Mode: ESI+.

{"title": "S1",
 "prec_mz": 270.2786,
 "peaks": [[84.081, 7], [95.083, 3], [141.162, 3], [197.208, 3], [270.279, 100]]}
Composition C17H36NO+; not identified further. Retention time: 486 s.

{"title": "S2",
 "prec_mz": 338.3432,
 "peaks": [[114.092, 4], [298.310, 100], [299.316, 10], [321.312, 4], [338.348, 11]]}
Composition C22H44NO+; not identified further. This scan alone may not settle the call. (p = 0.92). Retention time: 493 s.
Assigned peaks: 298.310 = C19H40NO+ loss of C3H4; 114.092 = C6H12NO+

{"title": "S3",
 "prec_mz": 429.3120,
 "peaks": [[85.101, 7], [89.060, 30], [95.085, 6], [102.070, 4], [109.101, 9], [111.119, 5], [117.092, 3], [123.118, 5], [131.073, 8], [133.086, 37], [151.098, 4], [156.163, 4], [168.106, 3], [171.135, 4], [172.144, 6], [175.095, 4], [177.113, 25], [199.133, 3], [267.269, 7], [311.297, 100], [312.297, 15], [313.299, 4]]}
Ion formula probably C26H41N2O3+. This scan alone may not settle the call. Retention time: 476 s.

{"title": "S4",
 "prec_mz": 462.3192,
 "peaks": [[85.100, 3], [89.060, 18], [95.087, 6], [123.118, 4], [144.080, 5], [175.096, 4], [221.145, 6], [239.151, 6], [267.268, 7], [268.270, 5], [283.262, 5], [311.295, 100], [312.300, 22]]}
Ion formula probably C27H44NO5+. This scan alone may not settle the call. (p = 0.86). Retention time: 476 s.
Assigned peaks: 311.295 = C20H39O2+; 283.262 = C18H35O2+; 267.268 = C18H35O+; 175.096 = C8H15O4+

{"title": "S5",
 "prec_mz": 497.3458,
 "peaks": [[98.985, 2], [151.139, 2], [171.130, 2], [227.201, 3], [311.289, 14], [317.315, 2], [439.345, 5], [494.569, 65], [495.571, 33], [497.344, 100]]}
Ion formula probably C28H49O7+. This scan alone may not settle the call. Much of the strong signal is not assigned to this ion. Retention time: 482 s.

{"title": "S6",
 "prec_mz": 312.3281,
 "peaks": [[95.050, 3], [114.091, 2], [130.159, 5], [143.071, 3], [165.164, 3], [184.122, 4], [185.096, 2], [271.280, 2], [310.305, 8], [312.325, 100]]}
Ion formula probably C20H42NO+. This scan alone may not settle the call. Retention time: 495 s.

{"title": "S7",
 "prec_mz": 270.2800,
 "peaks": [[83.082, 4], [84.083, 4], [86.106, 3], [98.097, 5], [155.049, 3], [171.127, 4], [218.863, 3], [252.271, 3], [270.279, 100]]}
Ion formula probably C17H36NO+. Retention time: 492 s.

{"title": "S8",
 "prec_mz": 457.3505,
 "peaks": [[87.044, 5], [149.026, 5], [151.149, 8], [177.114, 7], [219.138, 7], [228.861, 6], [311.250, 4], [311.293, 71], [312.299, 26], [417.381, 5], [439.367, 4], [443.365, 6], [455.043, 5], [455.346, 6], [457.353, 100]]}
Ion formula probably C26H49O6+. This scan alone may not settle the call. (p = 0.88). Retention time: 484 s.
Assigned peaks: 311.293 = C20H39O2+; 219.138 = C14H19O2+; 151.149 = C11H19+; 87.044 = C4H7O2+

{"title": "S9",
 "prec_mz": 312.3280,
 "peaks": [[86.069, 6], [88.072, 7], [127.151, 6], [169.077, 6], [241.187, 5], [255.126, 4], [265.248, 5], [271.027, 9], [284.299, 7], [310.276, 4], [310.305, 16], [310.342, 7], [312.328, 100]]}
Ion formula probably C20H42NO+. This scan alone may not settle the call. Retention time: 497 s.

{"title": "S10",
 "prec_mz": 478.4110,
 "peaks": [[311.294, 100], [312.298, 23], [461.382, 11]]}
Composition C26H56NO6+; not identified further. Much of the strong signal is not assigned to this ion. Retention time: 489 s.

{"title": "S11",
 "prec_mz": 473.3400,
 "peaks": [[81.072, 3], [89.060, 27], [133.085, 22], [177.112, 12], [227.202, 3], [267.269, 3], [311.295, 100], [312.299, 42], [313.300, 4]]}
Tentatively Phylloquinone, CC(=CCC1=C(C)C(=O)c2ccccc2C1=O)CCCC(C)CCCC(C)CCCC(C)C or a related isomer (C31H46O2, [M+Na]+). This scan alone may not settle the call. (p = 0.54). Retention time: 474 s.
Assigned peaks: 311.295 = C20H39O2+
Candidates for C31H46O2 [M+Na]+, with the chance of each: 0.54 Phylloquinone, CC(=CCC1=C(C)C(=O)c2ccccc2C1=O)CCCC(C)CCCC(C)CCCC(C)C; 0.46 other

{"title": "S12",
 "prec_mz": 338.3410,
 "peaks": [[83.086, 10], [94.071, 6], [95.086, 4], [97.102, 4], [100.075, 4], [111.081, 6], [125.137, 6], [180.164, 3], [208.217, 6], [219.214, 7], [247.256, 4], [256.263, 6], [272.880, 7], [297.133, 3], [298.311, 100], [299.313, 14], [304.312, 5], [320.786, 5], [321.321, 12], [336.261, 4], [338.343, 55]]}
Ion formula probably C22H44NO+. (p = 0.62). Retention time: 494 s.
Assigned peaks: 338.343 = precursor; 298.311 = C19H40NO+ loss of C3H4; 256.263 = C16H34NO+ loss of C6H10; 111.081 = C7H11O+; 100.075 = C5H10NO+; 83.086 = C6H11+

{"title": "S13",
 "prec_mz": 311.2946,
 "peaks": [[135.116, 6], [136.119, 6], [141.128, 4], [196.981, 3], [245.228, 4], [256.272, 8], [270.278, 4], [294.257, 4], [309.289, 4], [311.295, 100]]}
Ion formula probably C20H39O2+. Retention time: 475 s.

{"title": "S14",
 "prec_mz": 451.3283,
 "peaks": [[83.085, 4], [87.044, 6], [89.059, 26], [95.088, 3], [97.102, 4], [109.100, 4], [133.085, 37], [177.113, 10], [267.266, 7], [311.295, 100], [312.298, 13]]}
Small ions: 89.059 C4H9O2+, 87.044 C4H7O2+. Formula candidates: C23H47O8+ 0.36. Retention time: 476 s.

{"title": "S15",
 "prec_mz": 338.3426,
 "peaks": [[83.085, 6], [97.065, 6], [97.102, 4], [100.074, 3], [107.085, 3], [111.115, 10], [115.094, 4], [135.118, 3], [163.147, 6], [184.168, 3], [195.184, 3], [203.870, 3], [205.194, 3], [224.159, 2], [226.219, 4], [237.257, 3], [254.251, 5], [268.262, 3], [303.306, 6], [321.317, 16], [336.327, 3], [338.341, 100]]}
Composition C22H44NO+; not identified further. Retention time: 498 s.

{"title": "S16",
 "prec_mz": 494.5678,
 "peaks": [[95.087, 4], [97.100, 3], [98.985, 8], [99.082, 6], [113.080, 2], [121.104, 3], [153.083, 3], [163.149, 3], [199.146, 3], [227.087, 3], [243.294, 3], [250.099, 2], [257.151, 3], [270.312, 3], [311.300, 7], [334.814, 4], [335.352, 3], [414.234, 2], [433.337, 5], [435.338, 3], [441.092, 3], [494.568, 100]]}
Ion formula probably C34H72N+. This scan alone may not settle the call. Retention time: 492 s.

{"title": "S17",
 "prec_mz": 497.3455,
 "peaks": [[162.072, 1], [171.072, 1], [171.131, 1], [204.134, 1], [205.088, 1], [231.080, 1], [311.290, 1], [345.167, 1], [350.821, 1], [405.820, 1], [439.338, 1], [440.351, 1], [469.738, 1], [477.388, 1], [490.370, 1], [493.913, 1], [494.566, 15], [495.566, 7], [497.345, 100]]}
Ion formula probably C28H49O7+. This scan alone may not settle the call. Retention time: 481 s.

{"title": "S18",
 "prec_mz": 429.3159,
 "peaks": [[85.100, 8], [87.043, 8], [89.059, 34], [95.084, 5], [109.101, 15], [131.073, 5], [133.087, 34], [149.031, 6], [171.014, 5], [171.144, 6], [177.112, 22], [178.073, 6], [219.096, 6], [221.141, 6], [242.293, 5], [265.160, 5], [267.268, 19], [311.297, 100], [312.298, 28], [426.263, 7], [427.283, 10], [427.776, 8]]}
Small ions: 109.101 C8H13+, 89.059 C4H9O2+. Retention time: 478 s.

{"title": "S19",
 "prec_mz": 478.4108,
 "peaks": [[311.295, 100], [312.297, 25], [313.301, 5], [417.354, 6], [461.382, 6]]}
Composition C26H56NO6+; not identified further. Much of the strong signal is not assigned to this ion. Retention time: 491 s.

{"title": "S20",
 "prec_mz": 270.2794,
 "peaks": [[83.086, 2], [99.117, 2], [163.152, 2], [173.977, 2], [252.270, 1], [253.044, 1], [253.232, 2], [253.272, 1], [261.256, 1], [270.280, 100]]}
Ion formula probably C17H36NO+. Retention time: 491 s.

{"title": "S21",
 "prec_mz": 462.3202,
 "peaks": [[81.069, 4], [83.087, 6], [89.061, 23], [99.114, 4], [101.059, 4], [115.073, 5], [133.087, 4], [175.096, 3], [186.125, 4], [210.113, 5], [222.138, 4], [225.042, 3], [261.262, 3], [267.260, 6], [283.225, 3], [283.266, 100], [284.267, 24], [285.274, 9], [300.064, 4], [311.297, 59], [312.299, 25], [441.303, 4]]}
Ion formula probably C27H44NO5+. This scan alone may not settle the call. Retention time: 477 s.

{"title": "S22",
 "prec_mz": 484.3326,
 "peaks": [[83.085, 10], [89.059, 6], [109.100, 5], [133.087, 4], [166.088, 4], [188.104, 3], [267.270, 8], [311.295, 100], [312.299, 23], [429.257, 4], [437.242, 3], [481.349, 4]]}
Small ions: 89.059 C4H9O2+, 83.085 C6H11+. Retention time: 475 s.

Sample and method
Species: Homo sapiens
Mass spectrometer: maXis impact HD
Preparation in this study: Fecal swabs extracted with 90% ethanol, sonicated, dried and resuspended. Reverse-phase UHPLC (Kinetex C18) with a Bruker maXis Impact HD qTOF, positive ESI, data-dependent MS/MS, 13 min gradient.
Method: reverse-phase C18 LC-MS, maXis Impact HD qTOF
Extract: 90% ethanol-water
Material: stool (fecal swab)
Title: American Gut Phase 1 - Metabolomics
Tags: human, stool, fecal, metabolome
Repository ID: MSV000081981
